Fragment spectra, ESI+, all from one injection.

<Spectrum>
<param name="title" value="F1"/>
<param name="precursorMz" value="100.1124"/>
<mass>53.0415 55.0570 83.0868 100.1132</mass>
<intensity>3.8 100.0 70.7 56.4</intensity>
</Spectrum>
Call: The ion is C6H14N+. Eluted at 0.1 min.

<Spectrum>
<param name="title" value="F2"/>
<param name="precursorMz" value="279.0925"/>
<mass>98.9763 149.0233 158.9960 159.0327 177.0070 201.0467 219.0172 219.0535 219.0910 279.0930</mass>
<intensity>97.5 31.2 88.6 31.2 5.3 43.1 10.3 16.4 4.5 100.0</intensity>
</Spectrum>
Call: The ion is C18H16OP+. Much of the strong signal is not assigned to this ion. Eluted at 0.2 min.

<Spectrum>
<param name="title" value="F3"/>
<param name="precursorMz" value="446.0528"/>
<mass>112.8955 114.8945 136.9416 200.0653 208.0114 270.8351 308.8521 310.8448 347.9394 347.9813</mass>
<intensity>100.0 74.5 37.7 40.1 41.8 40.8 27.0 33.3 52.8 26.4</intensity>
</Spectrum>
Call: Reads as inorganic or metal-containing ion. Confidence 0.65. Eluted at 0.4 min.

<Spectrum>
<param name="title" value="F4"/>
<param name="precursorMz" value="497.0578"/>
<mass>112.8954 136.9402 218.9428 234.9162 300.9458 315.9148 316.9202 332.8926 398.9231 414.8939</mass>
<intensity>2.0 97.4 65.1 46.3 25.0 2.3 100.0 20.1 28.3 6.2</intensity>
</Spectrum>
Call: Reads as inorganic or metal-containing ion. Confidence 0.80. Eluted at 0.4 min.

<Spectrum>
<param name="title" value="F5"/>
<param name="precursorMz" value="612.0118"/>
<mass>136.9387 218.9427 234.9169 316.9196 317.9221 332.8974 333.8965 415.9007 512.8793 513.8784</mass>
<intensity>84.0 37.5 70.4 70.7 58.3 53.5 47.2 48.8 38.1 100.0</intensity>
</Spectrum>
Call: Reads as inorganic or metal-containing ion. Confidence 0.80. Eluted at 0.4 min.

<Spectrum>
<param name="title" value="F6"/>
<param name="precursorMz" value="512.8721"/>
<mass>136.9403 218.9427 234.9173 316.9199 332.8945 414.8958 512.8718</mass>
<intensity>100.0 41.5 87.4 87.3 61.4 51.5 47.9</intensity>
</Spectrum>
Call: Reads as inorganic or metal-containing ion. Confidence 0.80. Eluted at 0.4 min.

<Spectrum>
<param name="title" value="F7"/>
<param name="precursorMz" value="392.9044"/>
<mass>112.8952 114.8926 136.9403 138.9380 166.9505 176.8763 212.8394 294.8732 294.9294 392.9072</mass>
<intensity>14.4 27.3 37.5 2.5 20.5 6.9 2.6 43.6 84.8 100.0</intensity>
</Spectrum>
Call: Reads as inorganic or metal-containing ion. Confidence 0.80. Eluted at 0.5 min.

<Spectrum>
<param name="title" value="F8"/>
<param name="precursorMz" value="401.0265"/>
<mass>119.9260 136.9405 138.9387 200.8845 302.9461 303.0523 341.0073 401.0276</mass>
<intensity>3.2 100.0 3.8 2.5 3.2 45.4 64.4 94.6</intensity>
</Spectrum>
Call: Neutral losses: C2H4O2 to 341.0073, H3PO4 to 303.0523. No confident formula. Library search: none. Eluted at 0.5 min.

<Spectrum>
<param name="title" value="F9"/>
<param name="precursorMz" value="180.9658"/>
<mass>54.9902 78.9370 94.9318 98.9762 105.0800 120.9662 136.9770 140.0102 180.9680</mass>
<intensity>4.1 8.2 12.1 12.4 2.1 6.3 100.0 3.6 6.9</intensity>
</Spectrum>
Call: Reads as inorganic or metal-containing ion. Confidence 0.80. Eluted at 0.5 min.

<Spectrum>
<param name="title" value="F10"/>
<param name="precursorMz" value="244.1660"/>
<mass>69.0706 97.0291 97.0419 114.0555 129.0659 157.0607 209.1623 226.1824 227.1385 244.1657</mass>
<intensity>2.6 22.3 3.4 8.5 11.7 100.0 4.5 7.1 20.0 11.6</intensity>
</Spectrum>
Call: Ion C11H22N3O3+, likely [M+NH4]+ of C11H18N2O3; structure open. Confidence 0.77. Eluted at 0.5 min.
Structure candidates for C11H18N2O3 [M+NH4]+, most likely first: pentobarbital, CCCC(C)C1(CC)C(=O)NC(=O)NC1=O (16%); 5-ethyl-5-pentan-3-yl-1,3-diazinane-2,4,6-trione, CCC(CC)C1(CC)C(=O)NC(=O)NC1=O (9%); 5-ethyl-5-(2-methylbutan-2-yl)-1,3-diazinane-2,4,6-trione, CCC(C)(C)C1(CC)C(=O)NC(=O)NC1=O (6%); not listed (69%)
Assigned peaks: 97.0291 C5H5O2+; 114.0555 C5H8NO2+; 129.0659 C5H9N2O2+; 157.0607 C6H9N2O3+ loss of C5H13N; 227.1385 C11H19N2O3+ loss of NH3; 244.1657 C11H22N3O3+ precursor

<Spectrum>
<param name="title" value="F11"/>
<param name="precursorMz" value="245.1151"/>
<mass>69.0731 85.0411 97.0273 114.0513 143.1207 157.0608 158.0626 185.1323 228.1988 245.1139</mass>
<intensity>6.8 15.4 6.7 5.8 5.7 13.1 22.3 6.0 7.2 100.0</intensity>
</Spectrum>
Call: Small ions: 157.0608 C6H9N2O3+. No confident formula. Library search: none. Eluted at 0.5 min.

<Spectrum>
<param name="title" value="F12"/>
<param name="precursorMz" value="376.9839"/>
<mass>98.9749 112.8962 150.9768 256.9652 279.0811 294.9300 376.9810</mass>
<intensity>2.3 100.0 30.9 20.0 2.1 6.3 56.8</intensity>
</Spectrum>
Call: Reads as inorganic or metal-containing ion. Confidence 0.80. Eluted at 0.5 min.

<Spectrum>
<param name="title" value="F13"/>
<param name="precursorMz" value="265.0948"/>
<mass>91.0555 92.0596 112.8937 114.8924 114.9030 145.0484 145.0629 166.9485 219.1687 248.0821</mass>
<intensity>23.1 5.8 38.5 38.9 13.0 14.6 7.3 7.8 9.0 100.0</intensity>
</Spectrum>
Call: Ion formula probably C11H18KN2O3+. This ion alone may not settle the call. Eluted at 0.5 min.

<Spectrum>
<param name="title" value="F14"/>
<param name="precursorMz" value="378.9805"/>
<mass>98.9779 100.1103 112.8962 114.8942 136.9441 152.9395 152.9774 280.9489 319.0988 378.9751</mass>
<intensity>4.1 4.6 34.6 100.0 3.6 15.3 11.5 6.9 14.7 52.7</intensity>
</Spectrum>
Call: Reads as inorganic or metal-containing ion. Confidence 0.80. Eluted at 0.6 min.

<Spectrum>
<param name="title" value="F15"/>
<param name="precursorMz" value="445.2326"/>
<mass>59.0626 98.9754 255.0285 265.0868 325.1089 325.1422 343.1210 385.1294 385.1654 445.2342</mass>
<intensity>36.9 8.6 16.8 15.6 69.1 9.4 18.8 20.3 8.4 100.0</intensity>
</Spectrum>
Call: The ion is C24H33N2O6+. This ion alone may not settle the call. Much of the strong signal is not assigned to this ion. Eluted at 0.6 min.

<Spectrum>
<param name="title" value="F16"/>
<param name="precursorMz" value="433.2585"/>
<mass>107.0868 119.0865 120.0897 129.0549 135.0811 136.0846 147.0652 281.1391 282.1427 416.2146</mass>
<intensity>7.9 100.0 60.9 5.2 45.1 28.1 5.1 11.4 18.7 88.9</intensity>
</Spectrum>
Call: Small ions: 135.0811 C9H11O+, 119.0865 C9H11+. No confident formula. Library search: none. Eluted at 0.6 min.

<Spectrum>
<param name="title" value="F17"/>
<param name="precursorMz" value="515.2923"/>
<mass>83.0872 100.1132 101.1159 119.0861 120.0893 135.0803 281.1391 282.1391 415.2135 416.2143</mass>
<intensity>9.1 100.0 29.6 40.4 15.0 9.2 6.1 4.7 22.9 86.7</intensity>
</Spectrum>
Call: Small ions: 119.0861 C9H11+, 100.1132 C6H14N+. No confident formula. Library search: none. Eluted at 0.8 min.

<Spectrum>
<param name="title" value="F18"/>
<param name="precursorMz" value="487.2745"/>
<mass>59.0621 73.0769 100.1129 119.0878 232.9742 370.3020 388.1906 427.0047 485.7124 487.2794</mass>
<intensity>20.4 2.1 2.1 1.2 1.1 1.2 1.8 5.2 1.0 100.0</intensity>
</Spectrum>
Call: Small ions: 100.1129 C6H14N+, 73.0769 C3H9N2+. No confident formula. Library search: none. Eluted at 0.9 min.

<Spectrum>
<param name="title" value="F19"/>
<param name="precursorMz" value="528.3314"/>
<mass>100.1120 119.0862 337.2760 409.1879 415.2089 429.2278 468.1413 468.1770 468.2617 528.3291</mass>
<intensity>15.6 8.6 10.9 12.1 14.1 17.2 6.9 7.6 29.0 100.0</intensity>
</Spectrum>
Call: Small ions: 119.0862 C9H11+, 100.1120 C6H14N+. No confident formula. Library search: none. Eluted at 0.9 min.

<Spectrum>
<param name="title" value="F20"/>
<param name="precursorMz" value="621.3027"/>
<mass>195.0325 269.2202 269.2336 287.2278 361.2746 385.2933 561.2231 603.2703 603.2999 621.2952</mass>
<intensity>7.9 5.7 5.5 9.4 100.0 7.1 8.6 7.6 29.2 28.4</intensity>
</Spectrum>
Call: Probably LPI 20:4, C29H49O12P, as [M+H]+. Confidence 0.76. Eluted at 0.9 min.
Assigned peaks: 361.2746 C23H37O3+; 385.2933 C22H41O5+

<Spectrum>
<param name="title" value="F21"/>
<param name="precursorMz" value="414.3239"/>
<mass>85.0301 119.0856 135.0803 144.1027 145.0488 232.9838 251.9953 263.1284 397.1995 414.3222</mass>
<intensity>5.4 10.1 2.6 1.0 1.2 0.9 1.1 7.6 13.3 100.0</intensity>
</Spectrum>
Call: Small ions: 144.1027 C7H14NO2+, 119.0856 C9H11+. No confident formula. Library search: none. Eluted at 1.0 min.

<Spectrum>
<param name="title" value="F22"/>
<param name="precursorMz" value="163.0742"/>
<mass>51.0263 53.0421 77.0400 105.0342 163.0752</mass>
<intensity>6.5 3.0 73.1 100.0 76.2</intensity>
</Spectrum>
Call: Ion formula probably C10H11O2+. May be an in-source fragment. Confidence 0.70. Eluted at 1.0 min.
Assigned peaks: 105.0342 C7H5O+ loss of C3H6O; 163.0752 C10H11O2+ precursor

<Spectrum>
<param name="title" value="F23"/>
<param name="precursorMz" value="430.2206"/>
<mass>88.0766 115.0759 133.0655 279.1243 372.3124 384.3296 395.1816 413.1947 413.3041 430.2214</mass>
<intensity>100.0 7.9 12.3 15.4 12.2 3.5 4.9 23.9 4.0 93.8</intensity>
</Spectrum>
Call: Neutral losses: NH3 to 413.1947. Small ions: 115.0759 C6H11O2+, 88.0766 C4H10NO+. Ranked ion formulas (unconfirmed): C22H33NNaO6+ (69% of fragment height). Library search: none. Eluted at 1.0 min.

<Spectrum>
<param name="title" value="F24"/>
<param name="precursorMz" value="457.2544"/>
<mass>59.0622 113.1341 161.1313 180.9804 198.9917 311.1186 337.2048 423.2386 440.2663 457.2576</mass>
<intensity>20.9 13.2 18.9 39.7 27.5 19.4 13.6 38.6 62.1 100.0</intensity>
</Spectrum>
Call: No confident formula. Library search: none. Eluted at 1.0 min.

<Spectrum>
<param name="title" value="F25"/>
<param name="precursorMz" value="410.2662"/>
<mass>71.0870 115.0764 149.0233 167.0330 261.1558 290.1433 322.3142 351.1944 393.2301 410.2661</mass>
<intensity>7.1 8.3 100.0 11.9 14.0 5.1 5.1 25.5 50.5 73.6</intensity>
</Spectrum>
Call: Neutral losses: C3H9N to 351.1944. Small ions: 115.0764 C6H11O2+. No confident formula. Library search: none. Eluted at 1.1 min.

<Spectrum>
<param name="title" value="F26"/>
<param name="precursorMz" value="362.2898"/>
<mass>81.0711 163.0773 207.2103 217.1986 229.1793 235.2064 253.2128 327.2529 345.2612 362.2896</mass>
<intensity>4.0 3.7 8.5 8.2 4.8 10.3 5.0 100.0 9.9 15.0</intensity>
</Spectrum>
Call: Neutral losses: H2O + NH3 to 327.2529. Ranked ion formulas (unconfirmed): C19H40NO5+ (43% of fragment height). The first would be C19H36O5 as [M+NH4]+. If C19H40NO5+: main product ions: 327.2529 C19H35O4+, 235.2064 C16H27O+, 229.1793 C13H25O3+. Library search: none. Eluted at 1.1 min.

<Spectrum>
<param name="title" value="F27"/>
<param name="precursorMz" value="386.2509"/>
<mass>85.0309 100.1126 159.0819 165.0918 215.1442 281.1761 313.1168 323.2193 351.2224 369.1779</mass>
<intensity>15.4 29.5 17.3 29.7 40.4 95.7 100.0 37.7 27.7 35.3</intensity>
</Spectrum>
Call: Small ions: 100.1126 C6H14N+. No confident formula. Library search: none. Eluted at 1.1 min.

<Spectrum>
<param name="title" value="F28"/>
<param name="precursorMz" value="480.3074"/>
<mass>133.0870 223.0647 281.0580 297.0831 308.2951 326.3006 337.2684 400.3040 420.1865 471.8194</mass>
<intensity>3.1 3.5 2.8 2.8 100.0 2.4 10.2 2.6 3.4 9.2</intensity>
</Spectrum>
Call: Ion formula probably C23H47NO7P+. Class: Glycerophospholipids. Confidence 0.80. Eluted at 1.2 min.
Structure candidates for C23H46NO7P [M+H]+, most likely first: GP-NAE 18:1, CCCCCCCCC=CCCCCCCCC(=O)NCCOP(=O)(O)OCC(O)CO (56%); not listed (44%)
Assigned peaks: 308.2951 C20H38NO+

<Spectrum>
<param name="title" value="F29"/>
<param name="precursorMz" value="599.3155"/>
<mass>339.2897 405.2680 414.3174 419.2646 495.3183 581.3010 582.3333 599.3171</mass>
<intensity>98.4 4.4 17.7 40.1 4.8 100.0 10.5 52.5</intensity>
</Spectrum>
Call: Ion formula probably C27H52O12P+. Confidence 0.59. Eluted at 1.2 min.
Assigned peaks: 339.2897 C21H39O3+; 419.2646 C21H39O8+; 599.3171 C27H52O12P+ precursor

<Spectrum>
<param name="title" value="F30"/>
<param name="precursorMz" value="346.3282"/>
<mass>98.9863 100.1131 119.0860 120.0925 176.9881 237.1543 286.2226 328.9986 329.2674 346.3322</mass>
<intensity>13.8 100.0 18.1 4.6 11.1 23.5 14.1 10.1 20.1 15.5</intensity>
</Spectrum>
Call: Small ions: 119.0860 C9H11+, 100.1131 C6H14N+. No confident formula. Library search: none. Eluted at 1.2 min.

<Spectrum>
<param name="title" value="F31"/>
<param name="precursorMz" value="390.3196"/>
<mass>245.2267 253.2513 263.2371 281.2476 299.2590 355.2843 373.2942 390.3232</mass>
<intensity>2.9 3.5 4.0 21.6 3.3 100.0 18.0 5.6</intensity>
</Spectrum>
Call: Ion C21H44NO5+, likely [M+NH4]+ of C21H40O5; structure open. Class: Glycerolipids. Confidence 0.99. Eluted at 1.3 min.
Assigned peaks: 263.2371 C18H31O+; 281.2476 C18H33O2+; 355.2843 C21H39O4+ loss of H2O + NH3; 373.2942 C21H41O5+ loss of NH3; 390.3232 C21H44NO5+ precursor

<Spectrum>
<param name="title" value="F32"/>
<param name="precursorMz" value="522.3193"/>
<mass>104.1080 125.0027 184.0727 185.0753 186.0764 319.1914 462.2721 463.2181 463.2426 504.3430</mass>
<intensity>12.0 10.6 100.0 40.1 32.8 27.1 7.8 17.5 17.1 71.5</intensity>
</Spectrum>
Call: Ion C25H49NO8P+, likely [M+H]+ of C25H48NO8P; structure open. Eluted at 1.4 min.

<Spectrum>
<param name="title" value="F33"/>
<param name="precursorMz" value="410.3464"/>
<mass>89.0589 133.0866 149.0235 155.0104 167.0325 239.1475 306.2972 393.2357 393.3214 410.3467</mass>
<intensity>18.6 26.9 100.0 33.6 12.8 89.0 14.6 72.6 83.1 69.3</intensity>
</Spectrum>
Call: Neutral losses: NH3 to 393.3214. Small ions: 133.0866 C6H13O3+, 89.0589 C4H9O2+. Often a marker: 133.0866 (polyethylene glycol unit), 89.0589 (polyethylene glycol unit); isomers are possible. No confident formula. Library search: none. Eluted at 1.5 min.

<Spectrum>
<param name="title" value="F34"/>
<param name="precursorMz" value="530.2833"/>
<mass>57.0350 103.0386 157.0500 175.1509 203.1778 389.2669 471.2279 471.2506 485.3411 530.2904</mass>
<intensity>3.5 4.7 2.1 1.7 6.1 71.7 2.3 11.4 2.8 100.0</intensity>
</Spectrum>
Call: The ion is C26H45NO8P+. Eluted at 1.5 min.

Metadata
Organism or sample type: Mus musculus
Time: 36 weeks of age
Material: sciatic nerve
Method: QTOF positive mode
Treatment: control diet
Genotype: db/+ heterozygote
Strain: BKS (C57BLKS/J)
Data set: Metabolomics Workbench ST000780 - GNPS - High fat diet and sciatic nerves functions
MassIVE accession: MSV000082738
